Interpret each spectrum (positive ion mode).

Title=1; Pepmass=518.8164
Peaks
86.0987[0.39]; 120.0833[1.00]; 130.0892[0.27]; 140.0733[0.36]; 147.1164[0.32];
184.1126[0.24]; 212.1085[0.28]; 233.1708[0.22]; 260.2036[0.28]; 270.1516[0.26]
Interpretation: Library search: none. Formula: undetermined. Small ions: 86.0987 C5H12N+. Commonly read as 86.0987 (leucine or isoleucine immonium), though other structures fit. RT = 220 s

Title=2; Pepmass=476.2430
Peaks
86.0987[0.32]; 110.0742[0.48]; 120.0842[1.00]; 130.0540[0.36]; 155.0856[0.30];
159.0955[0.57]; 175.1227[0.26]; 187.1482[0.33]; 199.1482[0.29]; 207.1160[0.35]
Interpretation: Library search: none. Formula: undetermined. Small ions: 86.0987 C5H12N+. Commonly read as 86.0987 (leucine or isoleucine immonium), though other structures fit. RT = 238 s

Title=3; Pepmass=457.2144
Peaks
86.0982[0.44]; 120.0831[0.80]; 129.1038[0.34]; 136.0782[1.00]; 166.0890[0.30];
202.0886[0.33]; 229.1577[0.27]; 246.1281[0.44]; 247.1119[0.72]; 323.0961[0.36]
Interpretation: Tentatively Gln-Tyr-Phe, NC(=O)CCC(N)C(=O)NC(Cc1ccc(O)cc1)C(=O)NC(Cc1ccccc1)C(=O)O or a related isomer (C23H28N4O6, [M+H]+). A better scan would help confirm this. (p = 0.61). RT = 190 s.
Fragment ions: 247.1119 C18H15O+; 246.1281 C18H16N+; 202.0886 C12H12NO2+; 166.0890 C9H12NO2+; 136.0782 C8H10NO+; 129.1038 C6H13N2O+; 86.0982 C5H12N+
Structure candidates for C23H28N4O6 [M+H]+, most likely first: Gln-Tyr-Phe, NC(=O)CCC(N)C(=O)NC(Cc1ccc(O)cc1)C(=O)NC(Cc1ccccc1)C(=O)O (0.61); something else (0.39)

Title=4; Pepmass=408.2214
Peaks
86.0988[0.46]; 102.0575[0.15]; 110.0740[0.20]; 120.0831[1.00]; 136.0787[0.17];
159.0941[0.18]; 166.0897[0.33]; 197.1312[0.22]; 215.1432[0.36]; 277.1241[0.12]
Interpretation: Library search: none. Formula: undetermined. RT = 208 s

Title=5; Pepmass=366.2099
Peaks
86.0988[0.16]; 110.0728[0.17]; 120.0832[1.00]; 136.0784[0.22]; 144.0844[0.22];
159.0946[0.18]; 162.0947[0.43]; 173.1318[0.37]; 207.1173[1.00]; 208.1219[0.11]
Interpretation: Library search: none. Formula: undetermined. RT = 208 s

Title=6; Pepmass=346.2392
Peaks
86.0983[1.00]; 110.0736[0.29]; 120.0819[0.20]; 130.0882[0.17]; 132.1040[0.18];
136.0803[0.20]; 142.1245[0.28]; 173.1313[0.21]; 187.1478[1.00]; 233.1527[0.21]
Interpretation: C16H32N3O5+; most likely C16H31N3O5 as [M+H]+. No structure assigned. (p = 0.86). RT = 195 s.
Fragment ions: 187.1478 C14H19+; 142.1245 C8H16NO+; 132.1040 C6H14NO2+; 130.0882 C6H12NO2+; 86.0983 C5H12N+

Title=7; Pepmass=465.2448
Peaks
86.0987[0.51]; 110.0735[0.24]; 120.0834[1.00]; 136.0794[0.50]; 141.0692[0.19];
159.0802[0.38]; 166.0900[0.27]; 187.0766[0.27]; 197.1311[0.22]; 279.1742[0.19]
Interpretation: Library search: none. Formula: undetermined. Small ions: 86.0987 C5H12N+. Commonly read as 86.0987 (leucine or isoleucine immonium), though other structures fit. RT = 212 s

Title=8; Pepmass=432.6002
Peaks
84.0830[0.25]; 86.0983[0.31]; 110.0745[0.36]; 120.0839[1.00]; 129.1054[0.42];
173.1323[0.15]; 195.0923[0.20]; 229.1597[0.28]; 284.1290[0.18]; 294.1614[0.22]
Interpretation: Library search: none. Formula: undetermined. Small ions: 86.0983 C5H12N+, 84.0830 C5H10N+. Commonly read as 86.0983 (leucine or isoleucine immonium), 84.0830 (lysine or pipecolate immonium), though other structures fit. RT = 214 s

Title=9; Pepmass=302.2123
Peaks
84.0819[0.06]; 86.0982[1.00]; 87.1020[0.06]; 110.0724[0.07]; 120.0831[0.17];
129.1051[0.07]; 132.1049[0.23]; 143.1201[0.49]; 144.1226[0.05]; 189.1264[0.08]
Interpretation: Ion formula probably C14H28N3O4+. (p = 0.88). RT = 193 s.
Fragment ions: 143.1201 C7H15N2O+; 110.0724 C5H8N3+; 86.0982 C5H12N+; 84.0819 C5H10N+

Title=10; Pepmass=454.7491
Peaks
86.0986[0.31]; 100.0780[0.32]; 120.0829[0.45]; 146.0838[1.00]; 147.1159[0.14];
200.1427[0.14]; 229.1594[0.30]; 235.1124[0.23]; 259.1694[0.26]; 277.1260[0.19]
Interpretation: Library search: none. Formula: undetermined. Small ions: 100.0780 C5H10NO+, 86.0986 C5H12N+. Commonly read as 86.0986 (leucine or isoleucine immonium), though other structures fit. RT = 208 s

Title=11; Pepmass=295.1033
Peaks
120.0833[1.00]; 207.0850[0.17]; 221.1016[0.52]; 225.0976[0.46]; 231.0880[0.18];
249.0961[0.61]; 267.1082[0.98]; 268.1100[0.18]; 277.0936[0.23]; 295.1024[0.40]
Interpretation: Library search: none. Formula: undetermined. Losses from the precursor: H2O to 277.0936, CO to 267.1082, CH2O2 to 249.0961, C2H2O3 to 221.1016. RT = 231 s

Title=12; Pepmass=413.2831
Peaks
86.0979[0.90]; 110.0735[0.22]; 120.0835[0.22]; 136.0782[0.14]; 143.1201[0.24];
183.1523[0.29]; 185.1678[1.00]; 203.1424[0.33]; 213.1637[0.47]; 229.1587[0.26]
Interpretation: C20H37N4O5+; most likely C20H36N4O5 as [M+H]+. No structure assigned. A better scan would help confirm this. (p = 0.71). RT = 197 s.
Fragment ions: 213.1637 C16H21+; 185.1678 C10H21N2O+; 143.1201 C7H15N2O+; 136.0782 C8H10NO+; 86.0979 C5H12N+

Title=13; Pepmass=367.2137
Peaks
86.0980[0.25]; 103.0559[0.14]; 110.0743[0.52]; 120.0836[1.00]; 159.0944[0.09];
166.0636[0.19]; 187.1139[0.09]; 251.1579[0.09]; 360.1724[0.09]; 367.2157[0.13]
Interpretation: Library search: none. Formula: undetermined. Small ions: 86.0980 C5H12N+. Commonly read as 86.0980 (leucine or isoleucine immonium), though other structures fit. RT = 232 s

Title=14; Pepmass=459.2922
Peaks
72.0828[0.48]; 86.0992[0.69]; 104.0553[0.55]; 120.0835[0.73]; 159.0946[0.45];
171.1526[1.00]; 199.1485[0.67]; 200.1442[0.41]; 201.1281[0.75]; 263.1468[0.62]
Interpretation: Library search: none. Formula: undetermined. Small ions: 72.0828 C4H10N+. RT = 216 s

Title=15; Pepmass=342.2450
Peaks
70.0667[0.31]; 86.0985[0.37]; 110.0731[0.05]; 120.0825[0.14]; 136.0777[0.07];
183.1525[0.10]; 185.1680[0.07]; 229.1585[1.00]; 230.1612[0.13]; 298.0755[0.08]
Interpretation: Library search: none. Ranked ion formulas (unconfirmed): C22H32NO2+ (62% of fragment height). Top candidate: [M+H]+ of C22H31NO2. Assuming C22H32NO2+: peaks explained: 229.1585 C16H21O+, 136.0777 C8H10NO+, 86.0985 C5H12N+, 70.0667 C4H8N+. RT = 201 s

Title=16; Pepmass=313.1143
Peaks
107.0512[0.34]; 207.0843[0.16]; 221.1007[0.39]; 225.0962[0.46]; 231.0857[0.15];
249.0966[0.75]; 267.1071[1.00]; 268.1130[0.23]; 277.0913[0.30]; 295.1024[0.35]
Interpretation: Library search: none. Ranked ion formulas (unconfirmed): C15H21O5S+ (96% of fragment height). Losses from the precursor: H2O to 295.1024, 2 H2O to 277.0913, CH2O2 to 267.1071, CH2O2 + H2O to 249.0966. RT = 231 s

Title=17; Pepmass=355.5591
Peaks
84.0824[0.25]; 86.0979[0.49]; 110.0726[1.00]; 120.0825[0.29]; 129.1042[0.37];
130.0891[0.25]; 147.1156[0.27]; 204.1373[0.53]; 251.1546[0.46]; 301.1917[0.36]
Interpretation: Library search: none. Formula: undetermined. Small ions: 86.0979 C5H12N+, 84.0824 C5H10N+. Commonly read as 86.0979 (leucine or isoleucine immonium), 84.0824 (lysine or pipecolate immonium), though other structures fit. RT = 192 s

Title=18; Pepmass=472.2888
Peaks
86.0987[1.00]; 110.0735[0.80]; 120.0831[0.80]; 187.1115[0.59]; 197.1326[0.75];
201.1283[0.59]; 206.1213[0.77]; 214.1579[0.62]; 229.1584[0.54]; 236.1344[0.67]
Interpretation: C26H38N3O5+; most likely C26H37N3O5 as [M+H]+. No structure assigned. A better scan would help confirm this. (p = 0.76). RT = 204 s.
Fragment ions: 201.1283 C14H17O+; 197.1326 C15H17+; 187.1115 C13H15O+; 86.0987 C5H12N+
Structure candidates for C26H37N3O5 [M+H]+, most likely first: COc1cc(CCC(=O)NCCCN(CCCCN)C(=O)CCc2ccc(O)cc2)ccc1O (in silico) (0.09); COc1cc(CCC(=O)N(CCCCN)CCCNC(=O)CCc2ccc(O)cc2)ccc1O (in silico) (0.04); something else (0.87)

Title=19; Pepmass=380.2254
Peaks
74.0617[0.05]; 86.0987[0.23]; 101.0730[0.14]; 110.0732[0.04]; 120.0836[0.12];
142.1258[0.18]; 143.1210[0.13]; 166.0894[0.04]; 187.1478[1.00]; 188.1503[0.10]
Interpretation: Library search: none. Formula: undetermined. Small ions: 101.0730 C4H9N2O+, 86.0987 C5H12N+, 74.0617 C3H8NO+. Commonly read as 86.0987 (leucine or isoleucine immonium), though other structures fit. RT = 201 s

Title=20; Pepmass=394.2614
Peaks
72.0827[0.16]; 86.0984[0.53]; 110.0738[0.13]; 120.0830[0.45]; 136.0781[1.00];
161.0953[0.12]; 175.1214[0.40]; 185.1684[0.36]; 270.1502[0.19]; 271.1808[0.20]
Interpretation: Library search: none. Formula: undetermined. Small ions: 86.0984 C5H12N+, 72.0827 C4H10N+. Commonly read as 86.0984 (leucine or isoleucine immonium), though other structures fit. RT = 195 s

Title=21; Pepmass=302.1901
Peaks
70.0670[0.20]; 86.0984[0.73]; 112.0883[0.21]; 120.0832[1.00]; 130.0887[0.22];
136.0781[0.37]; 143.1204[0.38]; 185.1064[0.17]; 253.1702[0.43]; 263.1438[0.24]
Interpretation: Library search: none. Ranked ion formulas (unconfirmed): C15H29NO3P+ (83% of fragment height). Small ions: 143.1204 C7H15N2O+, 130.0887 C6H12NO2+, 86.0984 C5H12N+, 70.0670 C4H8N+. Commonly read as 86.0984 (leucine or isoleucine immonium), 70.0670 (proline immonium), though other structures fit. RT = 196 s

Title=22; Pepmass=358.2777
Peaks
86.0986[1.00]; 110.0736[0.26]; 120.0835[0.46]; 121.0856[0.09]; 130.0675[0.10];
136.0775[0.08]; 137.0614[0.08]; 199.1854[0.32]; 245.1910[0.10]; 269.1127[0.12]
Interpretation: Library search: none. Formula: undetermined. Small ions: 86.0986 C5H12N+. Commonly read as 86.0986 (leucine or isoleucine immonium), though other structures fit. RT = 214 s

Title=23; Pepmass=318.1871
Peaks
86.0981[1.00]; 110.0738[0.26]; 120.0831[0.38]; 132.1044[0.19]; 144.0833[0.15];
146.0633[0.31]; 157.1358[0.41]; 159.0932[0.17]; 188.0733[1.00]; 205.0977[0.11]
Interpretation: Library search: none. Formula: undetermined. Small ions: 132.1044 C6H14NO2+, 86.0981 C5H12N+. Commonly read as 86.0981 (leucine or isoleucine immonium), though other structures fit. RT = 194 s

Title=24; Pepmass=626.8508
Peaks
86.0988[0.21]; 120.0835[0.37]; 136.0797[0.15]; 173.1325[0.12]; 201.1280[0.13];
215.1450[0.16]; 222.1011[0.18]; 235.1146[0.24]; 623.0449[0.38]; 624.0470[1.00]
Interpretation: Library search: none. Formula: undetermined. RT = 223 s

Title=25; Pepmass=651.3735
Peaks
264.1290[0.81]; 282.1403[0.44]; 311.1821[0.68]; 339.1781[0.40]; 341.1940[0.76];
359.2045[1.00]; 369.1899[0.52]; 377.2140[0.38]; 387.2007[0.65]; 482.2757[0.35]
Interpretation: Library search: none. Formula: undetermined. RT = 235 s

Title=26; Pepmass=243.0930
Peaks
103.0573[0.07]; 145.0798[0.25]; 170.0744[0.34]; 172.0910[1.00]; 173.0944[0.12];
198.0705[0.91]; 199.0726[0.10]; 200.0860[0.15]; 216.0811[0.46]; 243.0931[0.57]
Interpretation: Ion formula probably C11H16ClN2O2+. (p = 0.79). RT = 222 s.
Fragment ions: 243.0931 C11H16ClN2O2+ (precursor); 216.0811 C10H15ClNO2+ (HCN lost); 200.0860 C10H15ClNO+ (HNCO lost); 198.0705 C10H13ClNO+ (CH3NO lost); 172.0910 C9H15ClN+ (C2HNO2 lost); 170.0744 C9H13ClN+ (C2H3NO2 lost); 145.0798 C8H14Cl+ (C3H2N2O2 lost)

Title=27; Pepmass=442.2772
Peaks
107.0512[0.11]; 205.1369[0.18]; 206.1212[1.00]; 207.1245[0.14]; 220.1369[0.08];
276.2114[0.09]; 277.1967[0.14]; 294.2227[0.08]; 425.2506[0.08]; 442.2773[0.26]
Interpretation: C25H36N3O4+; most likely C25H35N3O4 as [M+H]+. No structure assigned. Much of the strong signal is not assigned to this ion. RT = 198 s

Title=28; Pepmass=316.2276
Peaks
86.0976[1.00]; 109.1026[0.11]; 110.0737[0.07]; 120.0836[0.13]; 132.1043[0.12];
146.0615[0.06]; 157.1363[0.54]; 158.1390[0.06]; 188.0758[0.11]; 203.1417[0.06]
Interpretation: C15H30N3O4+; most likely C15H29N3O4 as [M+H]+. No structure assigned. (p = 0.70). RT = 192 s.
Fragment ions: 146.0615 C9H8NO+; 132.1043 C6H14NO2+; 109.1026 C8H13+; 86.0976 C5H12N+

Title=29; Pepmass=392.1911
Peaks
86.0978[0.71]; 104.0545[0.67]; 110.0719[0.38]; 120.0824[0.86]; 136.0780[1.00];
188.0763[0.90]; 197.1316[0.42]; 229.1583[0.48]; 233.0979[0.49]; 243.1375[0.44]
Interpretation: C16H30N3O6S+; most likely C16H29N3O6S as [M+H]+. No structure assigned. (p = 0.89). RT = 190 s.
Fragment ions: 188.0763 C8H14NO2S+; 110.0719 C5H8N3+; 104.0545 C4H10NS+; 86.0978 C5H12N+

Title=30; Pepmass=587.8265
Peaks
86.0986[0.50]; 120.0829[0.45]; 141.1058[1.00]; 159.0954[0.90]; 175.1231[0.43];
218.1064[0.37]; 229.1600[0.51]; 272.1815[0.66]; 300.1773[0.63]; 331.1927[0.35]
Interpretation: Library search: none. Formula: undetermined. Small ions: 86.0986 C5H12N+. Commonly read as 86.0986 (leucine or isoleucine immonium), though other structures fit. RT = 222 s

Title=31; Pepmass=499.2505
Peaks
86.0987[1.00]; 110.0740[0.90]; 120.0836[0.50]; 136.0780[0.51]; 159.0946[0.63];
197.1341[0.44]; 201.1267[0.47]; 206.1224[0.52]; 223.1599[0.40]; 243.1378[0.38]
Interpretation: Ion formula probably C24H36N4NaO6+. Another ion of the same compound would help confirm this. (p = 0.72). RT = 203 s.
Fragment ions: 197.1341 C15H17+; 136.0780 C8H10NO+; 86.0987 C5H12N+

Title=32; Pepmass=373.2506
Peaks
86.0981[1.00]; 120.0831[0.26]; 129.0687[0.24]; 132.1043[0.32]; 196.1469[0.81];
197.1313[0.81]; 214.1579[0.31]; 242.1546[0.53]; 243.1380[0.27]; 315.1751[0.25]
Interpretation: C17H33N4O5+; most likely C17H32N4O5 as [M+H]+. No structure assigned. A better scan would help confirm this. (p = 0.89). RT = 193 s.
Fragment ions: 242.1546 C16H20NO+; 132.1043 C6H14NO2+; 129.0687 C10H9+; 86.0981 C5H12N+

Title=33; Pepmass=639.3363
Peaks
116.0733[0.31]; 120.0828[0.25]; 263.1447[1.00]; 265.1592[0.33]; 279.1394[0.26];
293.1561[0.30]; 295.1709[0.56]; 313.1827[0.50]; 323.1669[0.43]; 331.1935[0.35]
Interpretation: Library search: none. Ranked ion formulas (unconfirmed): C41H43N4O3+ (95% of fragment height). RT = 210 s

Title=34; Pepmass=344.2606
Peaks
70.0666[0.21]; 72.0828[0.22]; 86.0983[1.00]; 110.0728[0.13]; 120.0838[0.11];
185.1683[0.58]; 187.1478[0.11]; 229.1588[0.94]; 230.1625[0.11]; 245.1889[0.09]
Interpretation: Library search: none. Formula: undetermined. Small ions: 86.0983 C5H12N+, 72.0828 C4H10N+, 70.0666 C4H8N+. Commonly read as 86.0983 (leucine or isoleucine immonium), 70.0666 (proline immonium), though other structures fit. RT = 200 s

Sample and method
Source: Mus musculus
Mass spectrometer: maXis
Preparation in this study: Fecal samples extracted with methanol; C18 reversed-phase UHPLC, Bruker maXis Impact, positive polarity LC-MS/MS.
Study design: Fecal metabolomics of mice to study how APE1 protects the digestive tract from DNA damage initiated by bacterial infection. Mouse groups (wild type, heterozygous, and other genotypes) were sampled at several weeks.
Sample: method: C18 RP-UHPLC, positive mode, maXis Impact; extract: methanol; material: feces
Title: SEED Mouse Fecal
